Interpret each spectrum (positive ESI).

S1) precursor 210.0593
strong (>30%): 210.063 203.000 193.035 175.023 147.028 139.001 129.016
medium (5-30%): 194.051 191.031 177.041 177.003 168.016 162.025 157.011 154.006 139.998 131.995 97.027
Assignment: Ion formula probably C6H12NO7+. Retention 0.3 min.
Assigned peaks: 210.063 precursor | 193.035 C6H9O7+ | 175.023 C6H7O6+ | 147.028 C5H7O5+ | 97.027 C5H5O2+

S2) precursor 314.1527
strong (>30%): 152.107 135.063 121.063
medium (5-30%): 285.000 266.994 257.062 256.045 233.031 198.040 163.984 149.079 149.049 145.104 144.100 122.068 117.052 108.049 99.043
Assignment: Formula candidates: C14H24N3O3S+ 0.14. Retention 0.4 min.

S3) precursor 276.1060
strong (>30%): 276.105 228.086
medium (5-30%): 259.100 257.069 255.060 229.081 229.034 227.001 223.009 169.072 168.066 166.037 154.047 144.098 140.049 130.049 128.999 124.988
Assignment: Precursor loses C6H10O4 to 130.049. Retention 0.4 min.

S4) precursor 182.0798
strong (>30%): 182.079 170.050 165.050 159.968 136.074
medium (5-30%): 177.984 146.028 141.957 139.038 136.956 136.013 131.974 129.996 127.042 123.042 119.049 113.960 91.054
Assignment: [M+H]+ of C9H11NO3, probably Tyrosine, NC(Cc1ccc(O)cc1)C(=O)O. Retention 0.4 min.

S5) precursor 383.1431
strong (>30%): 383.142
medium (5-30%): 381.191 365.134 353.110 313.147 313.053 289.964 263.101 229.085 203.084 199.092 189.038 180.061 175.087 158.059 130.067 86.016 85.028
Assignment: Ion C17H23N2O8+, likely [M+H]+ of C17H22N2O8; structure open. This scan alone may not settle the call. Retention 0.6 min.
Assigned peaks: 383.142 precursor | 365.134 C17H21N2O7+ | 263.101 C13H15N2O4+ | 229.085 C14H13O3+ | 203.084 C16H11+ | 199.092 C5H15N2O6+ | 189.038 C7H9O6+ | 175.087 C10H11N2O+ | 158.059 C10H8NO+ | 85.028 C4H5O2+

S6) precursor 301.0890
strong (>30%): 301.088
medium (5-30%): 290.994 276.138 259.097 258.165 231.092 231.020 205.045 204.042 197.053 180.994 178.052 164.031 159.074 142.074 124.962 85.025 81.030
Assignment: Ion formula probably C11H18NaO8+. Another ion of the same compound would help confirm this. Retention 0.7 min.

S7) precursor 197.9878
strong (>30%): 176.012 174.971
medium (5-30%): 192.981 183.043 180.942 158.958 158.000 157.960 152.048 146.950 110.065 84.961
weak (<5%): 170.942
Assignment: Reads as inorganic or metal-containing ion. This scan alone may not settle the call. Retention 0.8 min.

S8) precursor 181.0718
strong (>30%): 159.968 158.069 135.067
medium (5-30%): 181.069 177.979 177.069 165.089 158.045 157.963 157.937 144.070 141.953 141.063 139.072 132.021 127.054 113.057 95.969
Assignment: Ion formula probably C7H9N4O2+. This scan alone may not settle the call. Much of the strong signal is not assigned to this ion. Retention 1.2 min.

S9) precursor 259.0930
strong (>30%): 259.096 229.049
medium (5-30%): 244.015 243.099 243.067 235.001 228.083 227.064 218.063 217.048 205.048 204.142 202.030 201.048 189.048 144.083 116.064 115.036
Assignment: No confident match or formula. Retention 1.3 min.

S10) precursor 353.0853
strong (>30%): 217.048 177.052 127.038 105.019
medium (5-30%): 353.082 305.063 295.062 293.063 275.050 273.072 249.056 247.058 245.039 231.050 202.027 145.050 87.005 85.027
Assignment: Ion formula probably C16H17O9+. Retention 1.3 min.
Assigned peaks: 305.063 C15H13O7+ | 293.063 C14H13O7+ | 247.058 C13H11O5+ | 231.050 C9H11O7+ | 217.048 C12H9O4+ | 145.050 C6H9O4+ | 127.038 C6H7O3+ | 105.019 C3H5O4+ | 85.027 C4H5O2+

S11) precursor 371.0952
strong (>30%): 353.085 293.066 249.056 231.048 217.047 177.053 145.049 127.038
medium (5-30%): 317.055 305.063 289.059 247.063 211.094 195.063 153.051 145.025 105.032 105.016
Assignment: Ion formula probably C16H19O10+. This scan alone may not settle the call. Retention 1.3 min.
Assigned peaks: 353.085 C16H17O9+ | 305.063 C15H13O7+ | 293.066 C14H13O7+ | 231.048 C9H11O7+ | 177.053 C10H9O3+ | 145.049 C6H9O4+ | 127.038 C6H7O3+

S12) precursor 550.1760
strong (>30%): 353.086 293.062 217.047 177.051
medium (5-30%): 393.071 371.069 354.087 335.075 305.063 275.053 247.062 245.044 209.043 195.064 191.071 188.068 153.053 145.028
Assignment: Ion formula probably C22H32NO15+. Retention 1.3 min.
Assigned peaks: 353.086 C16H17O9+ | 275.053 C14H11O6+ | 245.044 C13H9O5+ | 209.043 C10H9O5+ | 195.064 C10H11O4+ | 191.071 C11H11O3+ | 153.053 C8H9O3+ | 145.028 C9H5O2+

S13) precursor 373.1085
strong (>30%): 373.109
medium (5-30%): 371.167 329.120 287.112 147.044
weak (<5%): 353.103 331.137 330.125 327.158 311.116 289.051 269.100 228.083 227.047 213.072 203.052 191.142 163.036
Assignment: Ion formula probably C14H22NaO10+. This scan alone may not settle the call. Retention 1.4 min.
Assigned peaks: 373.109 precursor | 329.120 C13H22NaO8+ | 289.051 C9H14NaO9+ | 213.072 C8H14NaO5+ | 203.052 C6H12NaO6+ | 163.036 C7H8NaO3+ | 147.044 C9H7O2+

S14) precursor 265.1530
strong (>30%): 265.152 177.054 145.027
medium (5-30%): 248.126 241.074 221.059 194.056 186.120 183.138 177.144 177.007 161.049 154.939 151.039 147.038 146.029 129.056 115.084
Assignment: Likely Feruloylputrescine, COc1cc(C=CC(=O)NCCCCN)ccc1O or a close isomer (C14H20N2O3, [M+H]+). Class: Cinnamic acids and derivatives. Retention 1.5 min.
Assigned peaks: 265.152 precursor | 248.126 C14H18NO3+ | 183.138 C11H19O2+ | 177.054 C10H9O3+ | 151.039 C8H7O3+ | 129.056 C6H9O3+
Structure candidates for C14H20N2O3 [M+H]+, most likely first: Feruloylputrescine, COc1cc(C=CC(=O)NCCCCN)ccc1O, p=0.43 | COc1ccc(C=CC(=O)NCCCCN)cc1O, p=0.23 | something else, p=0.34

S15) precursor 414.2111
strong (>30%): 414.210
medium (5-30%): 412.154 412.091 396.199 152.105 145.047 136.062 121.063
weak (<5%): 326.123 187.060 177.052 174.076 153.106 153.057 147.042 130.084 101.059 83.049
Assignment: Precursor loses H2O to 396.199. Retention 1.5 min.

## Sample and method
Species: Citrus sinensis
Instrument: maXis 4G
Preparation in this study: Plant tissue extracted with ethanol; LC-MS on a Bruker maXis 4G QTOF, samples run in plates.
Strain: Temple
Genotype: rootstock: Cleopatra Mandarin
Material: Leaf
Hlb disease rating: 3.5
Data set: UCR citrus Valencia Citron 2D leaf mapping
